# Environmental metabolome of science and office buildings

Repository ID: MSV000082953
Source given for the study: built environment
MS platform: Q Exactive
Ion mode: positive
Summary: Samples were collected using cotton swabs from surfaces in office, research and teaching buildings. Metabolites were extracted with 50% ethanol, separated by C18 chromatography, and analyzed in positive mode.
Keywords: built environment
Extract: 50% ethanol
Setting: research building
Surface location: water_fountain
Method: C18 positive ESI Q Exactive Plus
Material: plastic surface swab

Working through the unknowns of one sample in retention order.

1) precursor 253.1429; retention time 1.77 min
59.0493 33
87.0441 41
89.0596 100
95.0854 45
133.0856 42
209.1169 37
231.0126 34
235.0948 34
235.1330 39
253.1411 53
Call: Best ion formula, uncertain: C14H21O4+. (p = 0.89).
Assigned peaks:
  m/z 253.1411 C14H21O4+ precursor
  m/z 235.1330 C14H19O3+ (loss of H2O)
  m/z 209.1169 C12H17O3+ (loss of C2H4O)
  m/z 95.0854 C7H11+
  m/z 87.0441 C4H7O2+
  m/z 59.0493 C3H7O+

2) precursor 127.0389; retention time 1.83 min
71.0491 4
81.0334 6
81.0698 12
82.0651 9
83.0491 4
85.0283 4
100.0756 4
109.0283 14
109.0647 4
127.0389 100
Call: The ion is C6H7O3+.

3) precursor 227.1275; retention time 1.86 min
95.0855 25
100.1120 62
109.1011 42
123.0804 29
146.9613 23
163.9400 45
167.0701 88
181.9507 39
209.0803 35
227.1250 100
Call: Neutral losses: C5H8O4 to 95.0855. By mass alone: 123.0804 C8H11O+, 109.1011 C8H13+, 95.0855 C7H11+.
